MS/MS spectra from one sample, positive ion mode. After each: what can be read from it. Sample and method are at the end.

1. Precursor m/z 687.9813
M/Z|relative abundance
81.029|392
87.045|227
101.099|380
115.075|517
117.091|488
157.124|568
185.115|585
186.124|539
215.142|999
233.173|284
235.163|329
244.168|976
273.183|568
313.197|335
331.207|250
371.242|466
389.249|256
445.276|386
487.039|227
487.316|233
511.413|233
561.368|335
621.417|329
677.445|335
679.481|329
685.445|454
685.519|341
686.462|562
Low-mass fragments fit 117.091 C6H13O2+, 87.045 C4H7O2+. RT = 485 s

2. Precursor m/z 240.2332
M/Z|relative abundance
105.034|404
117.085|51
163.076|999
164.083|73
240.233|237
Best ion formula, uncertain: C15H30NO+. May be an in-source fragment. Much of the strong signal is not assigned to this ion. RT = 270 s

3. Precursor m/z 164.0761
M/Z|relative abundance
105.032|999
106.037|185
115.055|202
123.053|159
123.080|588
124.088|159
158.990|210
Best ion formula, uncertain: C8H12NaO2+. What was isolated is the M+1 isotope of that ion. RT = 74 s

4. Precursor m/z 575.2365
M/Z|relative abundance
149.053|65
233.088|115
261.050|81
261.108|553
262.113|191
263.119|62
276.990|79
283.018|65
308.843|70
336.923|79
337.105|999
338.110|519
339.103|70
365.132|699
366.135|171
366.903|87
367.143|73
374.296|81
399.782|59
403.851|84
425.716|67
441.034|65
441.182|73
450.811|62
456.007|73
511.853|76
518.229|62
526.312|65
Candidate ion formulas, none certain: C30H36N2NaO8+ (69% of fragment height). RT = 714 s

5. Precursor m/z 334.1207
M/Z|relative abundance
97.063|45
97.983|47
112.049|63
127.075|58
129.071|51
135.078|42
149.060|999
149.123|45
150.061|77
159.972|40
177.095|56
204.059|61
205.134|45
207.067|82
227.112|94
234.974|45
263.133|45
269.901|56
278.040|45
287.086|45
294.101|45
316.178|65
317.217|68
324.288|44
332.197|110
Ion C16H20N3O3S+, likely [M+H]+ of C16H19N3O3S; structure open. This scan alone may not settle the call. RT = 254 s.
Fragment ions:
- 127.075: C7H11O2+
- 129.071: C10H9+
- 149.060: C9H9O2+
- 204.059: C10H10N3S+
- 205.134: C12H17N2O+

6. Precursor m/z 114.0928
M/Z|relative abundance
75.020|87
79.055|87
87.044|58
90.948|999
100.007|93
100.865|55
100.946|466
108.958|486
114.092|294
No confident match or formula. RT = 710 s

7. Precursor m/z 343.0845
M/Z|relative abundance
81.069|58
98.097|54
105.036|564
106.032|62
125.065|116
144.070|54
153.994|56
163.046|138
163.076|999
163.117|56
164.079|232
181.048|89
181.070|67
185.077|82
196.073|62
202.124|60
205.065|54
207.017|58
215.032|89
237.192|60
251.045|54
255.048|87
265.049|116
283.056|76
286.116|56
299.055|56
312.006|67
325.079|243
Low-mass fragments fit 98.097 C6H12N+, 81.069 C6H9+. RT = 115 s

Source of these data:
Sample origin: Homo sapiens
Mass spectrometer: maXis
Material: feces
Dataset: Danone fermentation study
